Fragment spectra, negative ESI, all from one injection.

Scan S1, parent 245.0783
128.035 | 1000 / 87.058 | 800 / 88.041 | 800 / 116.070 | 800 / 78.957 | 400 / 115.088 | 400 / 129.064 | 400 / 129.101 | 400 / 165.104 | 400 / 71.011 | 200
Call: Ion C9H13N2O6-, likely [M-H]- of C9H14N2O6; structure open. Eluted at 6.5 min.

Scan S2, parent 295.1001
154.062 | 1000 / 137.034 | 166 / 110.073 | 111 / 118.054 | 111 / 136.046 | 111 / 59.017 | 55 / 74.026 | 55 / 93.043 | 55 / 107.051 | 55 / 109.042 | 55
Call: Small ions: 107.051 C7H7O-, 74.026 C2H4NO2-. No formula scored well. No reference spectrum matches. Eluted at 6.5 min.

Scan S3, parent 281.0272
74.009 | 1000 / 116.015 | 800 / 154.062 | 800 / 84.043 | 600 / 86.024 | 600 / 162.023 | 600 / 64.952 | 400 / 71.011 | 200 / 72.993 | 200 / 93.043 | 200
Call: Composition C8H13N2O5S2-; not identified further. Eluted at 6.5 min.
Peaks: 64.952 = HS2-; 72.993 = C2HO3-; 86.024 = C3H4NO2-; 162.023 = C5H8NO3S-

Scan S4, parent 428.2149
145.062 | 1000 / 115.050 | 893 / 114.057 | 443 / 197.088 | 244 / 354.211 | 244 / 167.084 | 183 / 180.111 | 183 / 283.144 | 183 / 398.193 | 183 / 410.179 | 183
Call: Small ions: 115.050 C4H7N2O2-. No formula scored well. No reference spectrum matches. Eluted at 6.7 min.

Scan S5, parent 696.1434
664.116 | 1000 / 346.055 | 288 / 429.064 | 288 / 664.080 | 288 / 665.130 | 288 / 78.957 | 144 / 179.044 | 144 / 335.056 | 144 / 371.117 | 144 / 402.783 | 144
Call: Precursor loses CH4O to 664.116. Tentative formulas, best first: C29H30NO19-, score 0.34. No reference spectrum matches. Eluted at 6.7 min.

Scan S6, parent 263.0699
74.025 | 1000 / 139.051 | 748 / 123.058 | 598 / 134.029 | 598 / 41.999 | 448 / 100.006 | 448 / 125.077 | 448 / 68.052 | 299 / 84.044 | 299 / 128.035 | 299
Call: Tentative composition C9H13N2O7-. The selected precursor is its M+2 isotope peak. Eluted at 6.6 min.

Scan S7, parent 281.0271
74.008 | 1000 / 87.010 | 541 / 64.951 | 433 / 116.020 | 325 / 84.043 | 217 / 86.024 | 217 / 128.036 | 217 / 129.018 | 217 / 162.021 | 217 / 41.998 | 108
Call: Tentatively n-monoacetylcystine, CC(=O)NC(CSSCC(N)C(=O)O)C(=O)O (C8H14N2O5S2, [M-H]-). A better scan would help confirm this. Eluted at 6.6 min.
Possible structures for C8H14N2O5S2 [M-H]- (probability): n-monoacetylcystine, CC(=O)NC(CSSCC(N)C(=O)O)C(=O)O 0.60; not listed 0.40
Peaks: 41.998 = CNO-; 74.008 = C2H4NS-; 86.024 = C3H4NO2-; 87.010 = C3H3O3-; 128.036 = C5H6NO3-

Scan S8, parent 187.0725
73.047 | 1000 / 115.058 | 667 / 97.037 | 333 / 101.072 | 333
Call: Tentative composition C7H11N2O4-. Much of the strong signal is not assigned to this ion. Eluted at 6.7 min.

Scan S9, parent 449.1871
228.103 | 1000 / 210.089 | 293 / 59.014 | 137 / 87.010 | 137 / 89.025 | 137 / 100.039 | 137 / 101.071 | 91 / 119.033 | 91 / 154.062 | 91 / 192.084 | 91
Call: Small ions: 101.071 C4H9N2O-, 87.010 C3H3O3-, 59.014 C2H3O2-. Tentative formulas, best first: C21H29N4O5S-, score 0.08. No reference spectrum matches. Eluted at 6.6 min.

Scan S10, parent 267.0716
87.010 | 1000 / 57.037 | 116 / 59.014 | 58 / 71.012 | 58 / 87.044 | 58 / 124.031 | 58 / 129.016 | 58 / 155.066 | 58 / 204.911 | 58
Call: Tentative composition C9H15O9-. Another ion of the same compound would help confirm this. Eluted at 6.5 min.
Peaks: 59.014 = C2H3O2-; 87.010 = C3H3O3-

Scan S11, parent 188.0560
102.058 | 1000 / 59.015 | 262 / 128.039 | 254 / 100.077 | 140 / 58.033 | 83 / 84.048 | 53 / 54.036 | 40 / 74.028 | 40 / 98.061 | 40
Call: Composition C7H10NO5-; not identified further. Much of the strong signal is not assigned to this ion. Eluted at 6.6 min.

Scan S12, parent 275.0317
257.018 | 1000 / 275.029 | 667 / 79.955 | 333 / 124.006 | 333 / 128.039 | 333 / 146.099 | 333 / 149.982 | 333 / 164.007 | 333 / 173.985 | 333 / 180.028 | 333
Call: Composition C7H12N2NaO6S-; not identified further. Another ion of the same compound would help confirm this. Eluted at 6.6 min.

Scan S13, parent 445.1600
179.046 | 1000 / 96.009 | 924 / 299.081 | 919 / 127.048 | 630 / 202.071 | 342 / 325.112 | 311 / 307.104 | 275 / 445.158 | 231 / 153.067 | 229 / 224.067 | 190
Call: Likely metal adduct ion. Eluted at 6.7 min.

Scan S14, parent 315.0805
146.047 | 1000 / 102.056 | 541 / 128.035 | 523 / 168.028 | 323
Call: Small ions: 128.035 C5H6NO3-, 102.056 C4H8NO2-. No formula scored well. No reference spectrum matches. Eluted at 6.7 min.

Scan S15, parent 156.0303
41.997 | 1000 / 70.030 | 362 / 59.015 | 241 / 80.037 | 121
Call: Tentative composition C6H6NO4-. Eluted at 6.7 min.
Peaks: 41.997 = CNO-; 59.015 = C2H3O2- loss of C4H3NO2; 70.030 = C3H4NO- loss of C3H2O3

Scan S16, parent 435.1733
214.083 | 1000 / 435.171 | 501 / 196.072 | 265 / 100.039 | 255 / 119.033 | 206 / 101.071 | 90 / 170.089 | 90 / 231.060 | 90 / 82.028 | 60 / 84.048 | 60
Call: Ion C16H27N4O10-, likely [M-H]- of C16H28N4O10; structure open. A better scan would help confirm this. Eluted at 6.7 min.
Peaks: 101.071 = C4H9N2O-; 196.072 = C8H10N3O3-; 214.083 = C8H12N3O4-; 435.171 = precursor

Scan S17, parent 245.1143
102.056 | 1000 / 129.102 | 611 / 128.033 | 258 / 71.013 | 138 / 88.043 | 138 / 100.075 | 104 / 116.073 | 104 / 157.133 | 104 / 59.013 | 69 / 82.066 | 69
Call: Ion C10H17N2O5-, likely [M-H]- of C10H18N2O5; structure open. Eluted at 6.6 min.
Peaks: 59.013 = C2H3O2-; 71.013 = C3H3O2-; 82.066 = C5H8N-; 102.056 = C4H8NO2-; 116.073 = C5H10NO2-; 129.102 = C6H13N2O-

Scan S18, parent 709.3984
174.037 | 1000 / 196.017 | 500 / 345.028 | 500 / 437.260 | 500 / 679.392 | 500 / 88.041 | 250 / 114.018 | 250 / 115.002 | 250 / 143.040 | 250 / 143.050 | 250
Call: Small ions: 114.018 C4H4NO3-, 88.041 C3H6NO2-. No formula scored well. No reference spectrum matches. Eluted at 6.7 min.

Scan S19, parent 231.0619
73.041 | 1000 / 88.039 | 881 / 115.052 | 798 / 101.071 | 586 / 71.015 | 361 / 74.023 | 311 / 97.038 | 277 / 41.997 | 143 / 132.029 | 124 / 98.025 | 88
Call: Likely 2-[(2-acetamidoacetyl)amino]butanedioic acid, CC(=O)NCC(=O)NC(CC(=O)O)C(=O)O or a close isomer (C8H12N2O6, [M-H]-). Eluted at 6.7 min.
Possible structures for C8H12N2O6 [M-H]- (probability): 2-[(2-acetamidoacetyl)amino]butanedioic acid, CC(=O)NCC(=O)NC(CC(=O)O)C(=O)O 0.74; not listed 0.26
Peaks: 41.997 = CNO-; 73.041 = C2H5N2O-; 74.023 = C2H4NO2-; 98.025 = C4H4NO2-; 101.071 = C4H9N2O-; 115.052 = C4H7N2O2-; 132.029 = C4H6NO4- loss of C4H5NO2

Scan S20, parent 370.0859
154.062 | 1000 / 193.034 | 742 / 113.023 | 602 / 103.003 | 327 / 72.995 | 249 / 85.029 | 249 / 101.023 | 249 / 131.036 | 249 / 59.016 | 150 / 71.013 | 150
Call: Small ions: 103.003 C3H3O4-, 71.013 C3H3O2-. No formula scored well. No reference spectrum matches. Eluted at 6.5 min.

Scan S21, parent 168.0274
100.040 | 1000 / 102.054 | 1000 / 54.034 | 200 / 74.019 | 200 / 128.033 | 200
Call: Composition C5H7NNaO4-; not identified further. Another ion of the same compound would help confirm this. Eluted at 6.6 min.
Peaks: 54.034 = C3H4N-; 100.040 = C4H6NO2- loss of CHNaO2

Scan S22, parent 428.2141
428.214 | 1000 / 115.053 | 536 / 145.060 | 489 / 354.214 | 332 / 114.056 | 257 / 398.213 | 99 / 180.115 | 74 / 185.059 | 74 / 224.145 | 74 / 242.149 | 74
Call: Ion C18H30N5O7-, likely [M-H]- of C18H31N5O7; structure open. Eluted at 6.6 min.
Peaks: 114.056 = C5H8NO2-; 224.145 = C16H18N-; 242.149 = C11H20N3O3-; 354.214 = C16H28N5O4- loss of C2H2O3; 428.214 = precursor

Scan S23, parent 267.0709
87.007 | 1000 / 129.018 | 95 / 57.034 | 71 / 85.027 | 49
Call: Tentative composition C9H15O9-. Another ion of the same compound would help confirm this. Much of the strong signal is not assigned to this ion. Eluted at 6.6 min.

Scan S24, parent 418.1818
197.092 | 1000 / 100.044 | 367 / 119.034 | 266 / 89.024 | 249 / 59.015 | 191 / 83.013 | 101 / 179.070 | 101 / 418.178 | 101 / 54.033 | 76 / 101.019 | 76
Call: Ion C17H28N3O9-, likely [M-H]- of C17H29N3O9; structure open. Eluted at 6.6 min.
Possible structures for C17H29N3O9 [M-H]- (probability): CC(=O)NC1C(OC(C)C(N)C(=O)N2CCCC2C(=O)O)OC(CO)C(O)C1O (in silico) 0.11; CC(=O)NC1C(OC(C)C(NC(=O)C2CCCN2)C(=O)O)OC(CO)C(O)C1O (in silico) 0.07; not listed 0.82
Peaks: 59.015 = C2H3O2-; 83.013 = C4H3O2-; 89.024 = C3H5O3-; 119.034 = C4H7O4-; 197.092 = C9H13N2O3-; 418.178 = precursor

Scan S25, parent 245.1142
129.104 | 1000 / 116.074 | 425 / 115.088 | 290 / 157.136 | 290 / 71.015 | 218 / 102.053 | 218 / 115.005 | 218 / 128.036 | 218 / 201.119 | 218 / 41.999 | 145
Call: Ion C10H17N2O5-, likely [M-H]- of C10H18N2O5; structure open. Eluted at 6.6 min.

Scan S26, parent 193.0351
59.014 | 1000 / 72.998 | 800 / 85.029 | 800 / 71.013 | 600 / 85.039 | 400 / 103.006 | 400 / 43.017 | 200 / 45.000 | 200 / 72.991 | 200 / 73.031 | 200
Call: Ion C6H9O7-, likely [M+HCOO]- of C5H8O5; structure open. Another ion of the same compound would help confirm this. Eluted at 6.5 min.
Peaks: 59.014 = C2H3O2-; 71.013 = C3H3O2-; 73.031 = C3H5O2-; 85.029 = C4H5O2-

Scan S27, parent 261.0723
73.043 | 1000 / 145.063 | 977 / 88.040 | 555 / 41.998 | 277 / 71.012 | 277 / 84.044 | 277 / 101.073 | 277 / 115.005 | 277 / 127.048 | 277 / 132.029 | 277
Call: Composition C9H13N2O7-; not identified further. Much of the strong signal is not assigned to this ion. Eluted at 6.6 min.

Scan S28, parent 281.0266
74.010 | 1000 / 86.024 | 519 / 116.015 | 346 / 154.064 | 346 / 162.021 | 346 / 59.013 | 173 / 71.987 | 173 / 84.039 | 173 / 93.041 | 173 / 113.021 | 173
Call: Composition C8H13N2O5S2-; not identified further. A better scan would help confirm this. Much of the strong signal is not assigned to this ion. Eluted at 6.6 min.

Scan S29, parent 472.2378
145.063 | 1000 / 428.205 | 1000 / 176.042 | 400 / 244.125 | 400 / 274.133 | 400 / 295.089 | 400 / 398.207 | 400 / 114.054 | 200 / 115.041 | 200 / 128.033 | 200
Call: No formula scored well. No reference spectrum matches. Eluted at 6.6 min.

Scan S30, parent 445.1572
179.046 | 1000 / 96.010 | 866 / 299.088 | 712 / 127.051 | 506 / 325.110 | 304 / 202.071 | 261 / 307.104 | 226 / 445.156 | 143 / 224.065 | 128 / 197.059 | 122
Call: Likely metal adduct ion. Eluted at 6.6 min.

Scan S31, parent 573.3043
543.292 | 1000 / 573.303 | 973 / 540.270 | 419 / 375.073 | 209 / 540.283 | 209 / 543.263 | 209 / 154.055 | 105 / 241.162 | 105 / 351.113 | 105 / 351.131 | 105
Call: Precursor loses CH2O to 543.292. No formula scored well. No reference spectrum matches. Eluted at 6.6 min.

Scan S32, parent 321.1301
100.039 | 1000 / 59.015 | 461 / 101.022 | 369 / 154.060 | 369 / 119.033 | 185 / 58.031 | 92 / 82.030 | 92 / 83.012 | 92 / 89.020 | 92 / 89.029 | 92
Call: Small ions: 82.030 C4H4NO-, 59.015 C2H3O2-. No formula scored well. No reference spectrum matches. Eluted at 6.6 min.

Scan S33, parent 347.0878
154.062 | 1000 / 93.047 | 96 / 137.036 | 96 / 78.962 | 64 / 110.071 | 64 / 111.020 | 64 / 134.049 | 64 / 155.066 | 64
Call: No formula scored well. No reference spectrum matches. Eluted at 6.5 min.

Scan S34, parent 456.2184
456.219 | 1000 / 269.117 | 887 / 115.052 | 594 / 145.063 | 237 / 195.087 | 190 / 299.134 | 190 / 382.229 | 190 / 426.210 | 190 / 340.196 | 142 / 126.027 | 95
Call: Precursor loses CH2O to 426.210. No formula scored well. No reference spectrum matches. Eluted at 6.7 min.

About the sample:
Organism or sample type: Homo sapiens
MS platform: ABI Sciex 6600 TripleTOF
Preparation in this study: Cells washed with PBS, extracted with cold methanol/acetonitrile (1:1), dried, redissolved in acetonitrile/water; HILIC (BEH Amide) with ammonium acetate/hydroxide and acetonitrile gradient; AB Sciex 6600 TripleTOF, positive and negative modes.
Genotype: wild type
Material: Cultured cells
Strain: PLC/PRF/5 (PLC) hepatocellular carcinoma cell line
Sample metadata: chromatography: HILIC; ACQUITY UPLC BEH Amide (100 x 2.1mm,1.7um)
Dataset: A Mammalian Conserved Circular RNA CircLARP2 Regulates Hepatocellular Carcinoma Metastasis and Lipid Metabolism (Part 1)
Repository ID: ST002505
